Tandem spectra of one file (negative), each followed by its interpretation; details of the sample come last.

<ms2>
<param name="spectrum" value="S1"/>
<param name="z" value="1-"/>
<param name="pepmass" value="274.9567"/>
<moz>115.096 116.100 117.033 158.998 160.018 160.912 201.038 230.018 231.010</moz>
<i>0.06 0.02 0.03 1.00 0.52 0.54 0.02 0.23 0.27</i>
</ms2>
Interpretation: Reads as inorganic or metal-containing ion. A better scan would help confirm this. RT 566 s. Energy setting: 35.

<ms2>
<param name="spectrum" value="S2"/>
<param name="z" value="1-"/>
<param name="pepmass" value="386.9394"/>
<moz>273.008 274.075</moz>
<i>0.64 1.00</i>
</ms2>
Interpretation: Reads as inorganic or metal-containing ion. A better scan would help confirm this. RT 577 s. Energy setting: 35.

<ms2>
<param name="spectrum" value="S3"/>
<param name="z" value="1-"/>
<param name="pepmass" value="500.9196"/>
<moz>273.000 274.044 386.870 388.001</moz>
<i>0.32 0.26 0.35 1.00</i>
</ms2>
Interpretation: Reads as inorganic or metal-containing ion. A better scan would help confirm this. RT 568 s. Energy setting: 35.

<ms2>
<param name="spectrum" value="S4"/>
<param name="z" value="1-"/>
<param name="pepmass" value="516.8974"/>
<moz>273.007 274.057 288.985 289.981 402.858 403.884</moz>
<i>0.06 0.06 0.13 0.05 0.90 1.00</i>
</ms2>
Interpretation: Reads as inorganic or metal-containing ion. A better scan would help confirm this. RT 567 s. Energy setting: 35.

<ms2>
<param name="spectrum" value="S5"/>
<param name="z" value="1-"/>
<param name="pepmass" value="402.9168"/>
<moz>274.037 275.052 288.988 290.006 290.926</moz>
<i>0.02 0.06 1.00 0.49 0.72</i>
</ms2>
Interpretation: Reads as inorganic or metal-containing ion. RT 579 s. Energy setting: 35.

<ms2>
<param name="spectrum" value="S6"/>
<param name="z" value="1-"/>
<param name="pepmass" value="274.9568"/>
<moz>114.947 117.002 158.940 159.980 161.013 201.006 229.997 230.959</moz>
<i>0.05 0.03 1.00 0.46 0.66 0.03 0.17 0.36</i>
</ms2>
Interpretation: Reads as inorganic or metal-containing ion. A better scan would help confirm this. RT 569 s. Energy setting: 35.

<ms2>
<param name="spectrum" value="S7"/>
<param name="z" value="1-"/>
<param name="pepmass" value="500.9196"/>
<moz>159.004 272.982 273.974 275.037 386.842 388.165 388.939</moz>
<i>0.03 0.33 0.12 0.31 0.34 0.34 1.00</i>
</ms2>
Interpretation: Reads as inorganic or metal-containing ion. RT 573 s. Energy setting: 35.

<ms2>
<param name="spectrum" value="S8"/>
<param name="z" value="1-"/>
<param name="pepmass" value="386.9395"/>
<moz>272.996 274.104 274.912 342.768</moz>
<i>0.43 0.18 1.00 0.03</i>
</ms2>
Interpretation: Reads as inorganic or metal-containing ion. A better scan would help confirm this. RT 576 s. Energy setting: 35.

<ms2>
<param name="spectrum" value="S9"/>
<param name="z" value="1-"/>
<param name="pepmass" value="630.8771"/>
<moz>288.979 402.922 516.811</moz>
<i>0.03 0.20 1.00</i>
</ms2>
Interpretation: Reads as inorganic or metal-containing ion. RT 572 s. Energy setting: 35.

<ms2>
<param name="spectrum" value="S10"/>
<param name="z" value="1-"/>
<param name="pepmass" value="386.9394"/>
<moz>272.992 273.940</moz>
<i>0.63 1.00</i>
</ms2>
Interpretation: Reads as inorganic or metal-containing ion. A better scan would help confirm this. RT 574 s. Energy setting: 35.

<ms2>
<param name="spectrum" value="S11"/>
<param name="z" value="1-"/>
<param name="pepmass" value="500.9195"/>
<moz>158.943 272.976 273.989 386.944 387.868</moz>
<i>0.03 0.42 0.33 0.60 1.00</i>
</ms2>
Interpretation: Reads as inorganic or metal-containing ion. RT 571 s. Energy setting: 35.

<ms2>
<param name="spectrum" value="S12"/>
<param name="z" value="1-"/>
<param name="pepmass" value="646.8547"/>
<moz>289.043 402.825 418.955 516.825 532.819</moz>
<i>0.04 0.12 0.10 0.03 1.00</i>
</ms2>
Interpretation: Reads as inorganic or metal-containing ion. RT 578 s. Energy setting: 35.

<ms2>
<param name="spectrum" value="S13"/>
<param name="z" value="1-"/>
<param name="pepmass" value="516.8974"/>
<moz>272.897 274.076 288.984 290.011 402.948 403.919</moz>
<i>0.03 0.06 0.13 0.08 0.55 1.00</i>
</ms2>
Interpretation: Reads as inorganic or metal-containing ion. A better scan would help confirm this. RT 569 s. Energy setting: 35.

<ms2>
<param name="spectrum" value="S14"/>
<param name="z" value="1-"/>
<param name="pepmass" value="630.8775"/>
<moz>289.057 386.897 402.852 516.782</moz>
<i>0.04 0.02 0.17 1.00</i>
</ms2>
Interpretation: Reads as inorganic or metal-containing ion. RT 576 s. Energy setting: 35.

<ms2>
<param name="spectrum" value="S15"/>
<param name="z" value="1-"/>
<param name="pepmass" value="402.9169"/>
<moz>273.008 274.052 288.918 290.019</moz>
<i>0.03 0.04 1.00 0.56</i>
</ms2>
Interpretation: Reads as inorganic or metal-containing ion. A better scan would help confirm this. RT 575 s. Energy setting: 35.

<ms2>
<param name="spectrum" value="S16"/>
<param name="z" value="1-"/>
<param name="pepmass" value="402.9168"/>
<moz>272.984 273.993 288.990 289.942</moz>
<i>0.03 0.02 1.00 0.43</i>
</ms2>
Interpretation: Reads as inorganic or metal-containing ion. A better scan would help confirm this. RT 572 s. Energy setting: 35.

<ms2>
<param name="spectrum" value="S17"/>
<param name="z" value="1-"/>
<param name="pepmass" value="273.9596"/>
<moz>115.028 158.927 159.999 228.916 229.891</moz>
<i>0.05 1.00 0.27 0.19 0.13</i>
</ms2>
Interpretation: Reads as inorganic or metal-containing ion. RT 570 s. Energy setting: 35.

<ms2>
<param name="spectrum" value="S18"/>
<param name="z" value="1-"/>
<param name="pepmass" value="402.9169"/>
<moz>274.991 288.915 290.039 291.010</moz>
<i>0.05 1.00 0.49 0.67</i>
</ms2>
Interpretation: Reads as inorganic or metal-containing ion. A better scan would help confirm this. RT 577 s. Energy setting: 35.

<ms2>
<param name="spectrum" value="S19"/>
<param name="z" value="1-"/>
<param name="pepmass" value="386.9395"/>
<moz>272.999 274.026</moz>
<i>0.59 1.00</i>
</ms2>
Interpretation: Reads as inorganic or metal-containing ion. A better scan would help confirm this. RT 576 s. Energy setting: 35.

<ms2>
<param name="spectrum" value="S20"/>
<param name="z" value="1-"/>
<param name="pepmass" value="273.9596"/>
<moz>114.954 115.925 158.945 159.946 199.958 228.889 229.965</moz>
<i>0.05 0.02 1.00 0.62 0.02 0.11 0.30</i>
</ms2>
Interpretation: Reads as inorganic or metal-containing ion. RT 574 s. Energy setting: 35.

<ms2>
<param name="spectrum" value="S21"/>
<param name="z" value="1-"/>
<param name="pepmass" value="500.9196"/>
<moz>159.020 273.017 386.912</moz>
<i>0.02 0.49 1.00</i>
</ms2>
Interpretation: Reads as inorganic or metal-containing ion. A better scan would help confirm this. RT 567 s. Energy setting: 35.

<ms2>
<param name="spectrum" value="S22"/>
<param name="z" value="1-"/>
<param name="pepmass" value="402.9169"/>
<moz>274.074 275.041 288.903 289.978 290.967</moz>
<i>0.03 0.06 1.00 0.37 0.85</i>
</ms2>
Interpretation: Reads as inorganic or metal-containing ion. RT 580 s. Energy setting: 35.

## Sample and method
Listed for the study as a whole: Petroselinum crispum, blank sample
Acquired on: LTQ-FT (Thermo Fisher Scientific)
Sample metadata: organism: Petroselinum crispum; cultivar: Paramount; treatment: greenhouse grown, 15N labeled; tissue: shoot
Project: LC-MS analysis of parsley
